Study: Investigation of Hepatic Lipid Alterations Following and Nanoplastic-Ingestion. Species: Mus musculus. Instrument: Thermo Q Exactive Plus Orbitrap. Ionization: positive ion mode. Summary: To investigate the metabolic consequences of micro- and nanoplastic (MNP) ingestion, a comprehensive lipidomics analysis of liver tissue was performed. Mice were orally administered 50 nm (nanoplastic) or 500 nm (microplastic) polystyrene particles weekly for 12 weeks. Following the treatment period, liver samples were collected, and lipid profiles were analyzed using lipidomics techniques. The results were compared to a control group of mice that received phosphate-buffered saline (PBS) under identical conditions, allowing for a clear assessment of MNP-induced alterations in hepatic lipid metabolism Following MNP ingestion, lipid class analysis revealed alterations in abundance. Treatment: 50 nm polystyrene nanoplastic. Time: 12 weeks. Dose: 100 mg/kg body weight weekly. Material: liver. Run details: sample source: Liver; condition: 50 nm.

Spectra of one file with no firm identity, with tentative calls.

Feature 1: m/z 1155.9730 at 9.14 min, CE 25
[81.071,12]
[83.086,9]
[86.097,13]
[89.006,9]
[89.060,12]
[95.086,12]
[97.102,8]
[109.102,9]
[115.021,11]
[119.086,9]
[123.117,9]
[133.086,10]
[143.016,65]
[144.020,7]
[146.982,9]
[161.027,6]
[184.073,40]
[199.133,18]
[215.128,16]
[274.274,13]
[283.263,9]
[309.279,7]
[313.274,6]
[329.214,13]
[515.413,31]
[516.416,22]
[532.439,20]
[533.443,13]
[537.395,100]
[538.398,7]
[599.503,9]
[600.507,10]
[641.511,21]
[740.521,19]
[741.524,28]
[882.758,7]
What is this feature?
Small ions: 109.102 C8H13+, 97.102 C7H13+, 95.086 C7H11+, 89.060 C4H9O2+, 86.097 C5H12N+, 83.086 C6H11+, 81.071 C6H9+.

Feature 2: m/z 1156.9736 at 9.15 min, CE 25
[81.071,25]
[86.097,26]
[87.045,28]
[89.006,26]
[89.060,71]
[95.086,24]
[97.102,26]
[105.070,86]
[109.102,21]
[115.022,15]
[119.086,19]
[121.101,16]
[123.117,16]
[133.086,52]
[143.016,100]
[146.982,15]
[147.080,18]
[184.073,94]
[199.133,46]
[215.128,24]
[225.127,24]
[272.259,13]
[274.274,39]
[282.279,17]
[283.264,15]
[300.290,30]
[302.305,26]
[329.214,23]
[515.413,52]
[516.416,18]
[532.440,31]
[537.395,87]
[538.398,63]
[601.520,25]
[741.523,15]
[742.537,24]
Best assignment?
Small ions: 109.102 C8H13+, 105.070 C8H9+, 97.102 C7H13+, 95.086 C7H11+, 89.060 C4H9O2+, 87.045 C4H7O2+, 86.097 C5H12N+, 81.071 C6H9+.

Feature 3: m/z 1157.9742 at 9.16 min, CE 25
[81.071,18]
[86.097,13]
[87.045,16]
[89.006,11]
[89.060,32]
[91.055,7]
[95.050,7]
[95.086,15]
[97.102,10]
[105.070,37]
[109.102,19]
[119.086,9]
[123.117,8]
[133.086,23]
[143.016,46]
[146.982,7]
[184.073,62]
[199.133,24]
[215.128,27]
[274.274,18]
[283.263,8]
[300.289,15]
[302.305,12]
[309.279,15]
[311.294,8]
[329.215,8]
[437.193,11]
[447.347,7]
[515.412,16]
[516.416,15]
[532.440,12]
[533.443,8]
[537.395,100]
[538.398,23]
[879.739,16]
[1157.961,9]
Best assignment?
Small ions: 109.102 C8H13+, 105.070 C8H9+, 97.102 C7H13+, 95.086 C7H11+, 95.050 C6H7O+, 91.055 C7H7+, 89.060 C4H9O2+, 87.045 C4H7O2+, 86.097 C5H12N+, 81.071 C6H9+.

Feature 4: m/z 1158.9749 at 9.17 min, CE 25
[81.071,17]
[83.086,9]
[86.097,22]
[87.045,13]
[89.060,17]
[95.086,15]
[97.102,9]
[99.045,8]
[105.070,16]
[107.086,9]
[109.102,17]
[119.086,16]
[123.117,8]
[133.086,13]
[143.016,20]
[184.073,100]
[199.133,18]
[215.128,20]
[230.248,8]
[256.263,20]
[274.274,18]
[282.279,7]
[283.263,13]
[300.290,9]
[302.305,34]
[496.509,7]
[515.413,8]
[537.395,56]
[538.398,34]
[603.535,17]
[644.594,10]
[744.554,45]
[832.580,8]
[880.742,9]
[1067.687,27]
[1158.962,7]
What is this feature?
Small ions: 109.102 C8H13+, 107.086 C8H11+, 105.070 C8H9+, 99.045 C5H7O2+, 97.102 C7H13+, 95.086 C7H11+, 89.060 C4H9O2+, 87.045 C4H7O2+, 86.097 C5H12N+, 83.086 C6H11+, 81.071 C6H9+.

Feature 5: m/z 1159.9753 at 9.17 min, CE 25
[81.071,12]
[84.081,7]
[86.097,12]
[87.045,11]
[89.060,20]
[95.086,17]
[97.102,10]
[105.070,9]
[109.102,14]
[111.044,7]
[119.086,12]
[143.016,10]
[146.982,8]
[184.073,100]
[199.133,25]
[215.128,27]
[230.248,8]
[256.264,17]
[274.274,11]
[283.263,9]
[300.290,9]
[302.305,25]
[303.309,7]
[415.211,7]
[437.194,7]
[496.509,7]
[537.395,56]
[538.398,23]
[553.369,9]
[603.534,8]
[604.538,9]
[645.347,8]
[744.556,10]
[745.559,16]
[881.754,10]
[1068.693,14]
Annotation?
Small ions: 111.044 C6H7O2+, 109.102 C8H13+, 105.070 C8H9+, 97.102 C7H13+, 95.086 C7H11+, 89.060 C4H9O2+, 87.045 C4H7O2+, 86.097 C5H12N+, 84.081 C5H10N+, 81.071 C6H9+.

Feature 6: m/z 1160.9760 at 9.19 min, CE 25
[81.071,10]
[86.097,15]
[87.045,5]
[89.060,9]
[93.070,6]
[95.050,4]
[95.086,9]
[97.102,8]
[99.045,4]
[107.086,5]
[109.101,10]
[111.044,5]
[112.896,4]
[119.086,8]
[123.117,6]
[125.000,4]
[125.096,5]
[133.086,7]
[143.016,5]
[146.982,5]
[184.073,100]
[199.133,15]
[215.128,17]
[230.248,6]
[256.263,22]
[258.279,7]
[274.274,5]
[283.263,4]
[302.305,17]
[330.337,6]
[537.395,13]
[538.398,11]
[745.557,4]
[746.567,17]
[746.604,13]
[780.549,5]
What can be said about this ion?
Small ions: 109.101 C8H13+, 107.086 C8H11+, 97.102 C7H13+, 95.086 C7H11+, 93.070 C7H9+, 89.060 C4H9O2+, 86.097 C5H12N+, 81.071 C6H9+.

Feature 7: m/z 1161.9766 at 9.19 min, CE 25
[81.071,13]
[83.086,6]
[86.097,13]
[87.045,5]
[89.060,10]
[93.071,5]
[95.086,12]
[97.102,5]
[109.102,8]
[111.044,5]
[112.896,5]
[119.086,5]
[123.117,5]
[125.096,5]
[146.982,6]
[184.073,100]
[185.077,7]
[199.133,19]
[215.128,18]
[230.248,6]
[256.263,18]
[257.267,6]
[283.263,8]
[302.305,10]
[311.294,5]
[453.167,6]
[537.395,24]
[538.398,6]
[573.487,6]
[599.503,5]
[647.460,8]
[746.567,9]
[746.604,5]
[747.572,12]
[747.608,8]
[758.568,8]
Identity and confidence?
Small ions: 109.102 C8H13+, 97.102 C7H13+, 95.086 C7H11+, 89.060 C4H9O2+, 87.045 C4H7O2+, 86.097 C5H12N+, 83.086 C6H11+, 81.071 C6H9+.

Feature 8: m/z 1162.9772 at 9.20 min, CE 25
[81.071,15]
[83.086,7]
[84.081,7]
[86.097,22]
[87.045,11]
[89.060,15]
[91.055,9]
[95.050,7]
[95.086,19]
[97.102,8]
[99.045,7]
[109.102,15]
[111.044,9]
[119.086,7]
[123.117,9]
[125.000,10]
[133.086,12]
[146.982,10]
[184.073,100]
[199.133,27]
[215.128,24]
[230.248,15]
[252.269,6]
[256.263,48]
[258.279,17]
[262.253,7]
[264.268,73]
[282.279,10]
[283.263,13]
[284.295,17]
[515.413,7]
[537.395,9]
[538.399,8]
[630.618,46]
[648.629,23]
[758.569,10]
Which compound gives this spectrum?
Small ions: 111.044 C6H7O2+, 109.102 C8H13+, 99.045 C5H7O2+, 97.102 C7H13+, 95.086 C7H11+, 95.050 C6H7O+, 91.055 C7H7+, 89.060 C4H9O2+, 87.045 C4H7O2+, 86.097 C5H12N+, 84.081 C5H10N+, 83.086 C6H11+, 81.071 C6H9+.

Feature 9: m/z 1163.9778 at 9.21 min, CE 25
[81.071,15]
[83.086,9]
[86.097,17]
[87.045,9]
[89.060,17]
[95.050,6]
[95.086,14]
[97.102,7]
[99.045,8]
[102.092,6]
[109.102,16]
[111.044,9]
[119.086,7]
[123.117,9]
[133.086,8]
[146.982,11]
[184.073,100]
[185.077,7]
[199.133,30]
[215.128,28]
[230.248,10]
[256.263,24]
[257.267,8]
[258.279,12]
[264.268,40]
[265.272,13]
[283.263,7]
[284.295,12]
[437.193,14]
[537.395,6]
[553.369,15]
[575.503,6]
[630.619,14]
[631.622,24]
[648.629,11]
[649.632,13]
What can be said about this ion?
Small ions: 111.044 C6H7O2+, 109.102 C8H13+, 102.092 C5H12NO+, 99.045 C5H7O2+, 97.102 C7H13+, 95.086 C7H11+, 95.050 C6H7O+, 89.060 C4H9O2+, 87.045 C4H7O2+, 86.097 C5H12N+, 83.086 C6H11+, 81.071 C6H9+.

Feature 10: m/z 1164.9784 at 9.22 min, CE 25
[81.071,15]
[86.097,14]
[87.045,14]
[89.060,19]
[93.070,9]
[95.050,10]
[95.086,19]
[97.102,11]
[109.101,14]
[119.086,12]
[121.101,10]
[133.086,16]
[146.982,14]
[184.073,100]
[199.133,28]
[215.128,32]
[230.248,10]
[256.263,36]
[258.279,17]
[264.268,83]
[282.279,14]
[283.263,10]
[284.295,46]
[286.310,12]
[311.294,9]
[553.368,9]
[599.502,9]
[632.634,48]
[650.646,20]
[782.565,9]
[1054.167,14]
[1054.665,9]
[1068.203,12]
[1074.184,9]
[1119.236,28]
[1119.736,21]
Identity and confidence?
Small ions: 109.101 C8H13+, 97.102 C7H13+, 95.086 C7H11+, 95.050 C6H7O+, 93.070 C7H9+, 89.060 C4H9O2+, 87.045 C4H7O2+, 86.097 C5H12N+, 81.071 C6H9+.

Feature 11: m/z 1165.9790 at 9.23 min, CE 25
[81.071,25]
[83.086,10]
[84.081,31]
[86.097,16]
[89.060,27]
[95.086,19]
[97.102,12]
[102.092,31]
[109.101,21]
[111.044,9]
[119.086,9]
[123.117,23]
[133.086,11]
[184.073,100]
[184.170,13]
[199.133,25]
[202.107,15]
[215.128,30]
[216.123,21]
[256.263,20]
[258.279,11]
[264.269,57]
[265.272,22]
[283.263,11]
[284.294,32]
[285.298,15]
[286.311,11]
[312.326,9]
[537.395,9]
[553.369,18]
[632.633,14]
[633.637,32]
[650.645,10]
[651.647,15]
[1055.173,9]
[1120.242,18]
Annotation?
Small ions: 119.086 C9H11+, 111.044 C6H7O2+, 109.101 C8H13+, 102.092 C5H12NO+, 97.102 C7H13+, 95.086 C7H11+, 89.060 C4H9O2+, 86.097 C5H12N+, 84.081 C5H10N+, 83.086 C6H11+, 81.071 C6H9+.

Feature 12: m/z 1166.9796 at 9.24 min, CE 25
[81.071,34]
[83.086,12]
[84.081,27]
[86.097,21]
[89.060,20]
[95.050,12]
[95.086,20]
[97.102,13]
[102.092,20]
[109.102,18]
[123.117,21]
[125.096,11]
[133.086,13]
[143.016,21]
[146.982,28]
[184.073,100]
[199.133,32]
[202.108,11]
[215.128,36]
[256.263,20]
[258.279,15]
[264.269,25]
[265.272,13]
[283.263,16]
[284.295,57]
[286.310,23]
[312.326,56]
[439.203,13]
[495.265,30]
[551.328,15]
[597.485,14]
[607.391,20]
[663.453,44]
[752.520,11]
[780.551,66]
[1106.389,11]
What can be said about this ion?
Small ions: 109.102 C8H13+, 102.092 C5H12NO+, 97.102 C7H13+, 95.086 C7H11+, 95.050 C6H7O+, 89.060 C4H9O2+, 86.097 C5H12N+, 84.081 C5H10N+, 83.086 C6H11+, 81.071 C6H9+.

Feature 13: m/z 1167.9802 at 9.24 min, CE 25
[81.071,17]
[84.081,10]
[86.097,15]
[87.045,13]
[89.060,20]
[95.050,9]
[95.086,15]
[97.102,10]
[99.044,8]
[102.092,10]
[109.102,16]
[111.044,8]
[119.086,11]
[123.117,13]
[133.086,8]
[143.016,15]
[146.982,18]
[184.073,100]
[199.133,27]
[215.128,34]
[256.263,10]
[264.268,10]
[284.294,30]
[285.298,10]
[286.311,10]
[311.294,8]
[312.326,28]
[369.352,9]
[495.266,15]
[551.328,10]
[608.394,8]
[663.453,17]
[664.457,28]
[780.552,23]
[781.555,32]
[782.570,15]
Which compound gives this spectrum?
Small ions: 111.044 C6H7O2+, 109.102 C8H13+, 102.092 C5H12NO+, 99.044 C5H7O2+, 97.102 C7H13+, 95.086 C7H11+, 95.050 C6H7O+, 89.060 C4H9O2+, 87.045 C4H7O2+, 86.097 C5H12N+, 84.081 C5H10N+, 81.071 C6H9+.

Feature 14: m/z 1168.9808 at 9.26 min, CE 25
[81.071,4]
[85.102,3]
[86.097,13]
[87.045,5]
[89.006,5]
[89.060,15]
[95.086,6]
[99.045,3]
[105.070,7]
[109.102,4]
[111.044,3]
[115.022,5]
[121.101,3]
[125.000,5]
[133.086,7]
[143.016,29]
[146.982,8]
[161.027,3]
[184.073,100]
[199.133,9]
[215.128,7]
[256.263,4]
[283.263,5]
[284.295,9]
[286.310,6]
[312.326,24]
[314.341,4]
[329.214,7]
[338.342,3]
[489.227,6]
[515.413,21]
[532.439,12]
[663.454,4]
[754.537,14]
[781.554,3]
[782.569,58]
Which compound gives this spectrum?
Small ions: 105.070 C8H9+, 95.086 C7H11+, 89.060 C4H9O2+, 86.097 C5H12N+.

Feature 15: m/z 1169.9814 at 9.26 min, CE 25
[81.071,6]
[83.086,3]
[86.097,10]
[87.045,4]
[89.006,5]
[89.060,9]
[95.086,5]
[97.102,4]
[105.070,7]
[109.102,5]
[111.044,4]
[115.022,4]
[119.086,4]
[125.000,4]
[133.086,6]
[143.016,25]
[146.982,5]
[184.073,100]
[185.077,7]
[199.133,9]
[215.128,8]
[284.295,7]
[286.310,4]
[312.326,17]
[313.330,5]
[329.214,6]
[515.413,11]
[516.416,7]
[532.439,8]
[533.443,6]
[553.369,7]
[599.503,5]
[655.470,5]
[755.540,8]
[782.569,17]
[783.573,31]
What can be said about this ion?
Small ions: 105.070 C8H9+, 95.086 C7H11+, 89.060 C4H9O2+, 86.097 C5H12N+, 81.071 C6H9+.

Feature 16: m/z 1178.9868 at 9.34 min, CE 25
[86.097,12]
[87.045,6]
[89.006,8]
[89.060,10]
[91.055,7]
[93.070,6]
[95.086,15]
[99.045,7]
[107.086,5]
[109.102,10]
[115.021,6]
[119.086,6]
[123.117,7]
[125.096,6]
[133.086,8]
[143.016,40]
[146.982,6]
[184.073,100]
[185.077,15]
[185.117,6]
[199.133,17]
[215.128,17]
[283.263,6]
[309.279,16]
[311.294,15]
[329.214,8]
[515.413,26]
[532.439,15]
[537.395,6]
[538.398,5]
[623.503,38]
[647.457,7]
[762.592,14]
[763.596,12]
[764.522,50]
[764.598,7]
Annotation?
Small ions: 109.102 C8H13+, 107.086 C8H11+, 99.045 C5H7O2+, 95.086 C7H11+, 93.070 C7H9+, 91.055 C7H7+, 89.060 C4H9O2+, 87.045 C4H7O2+, 86.097 C5H12N+.
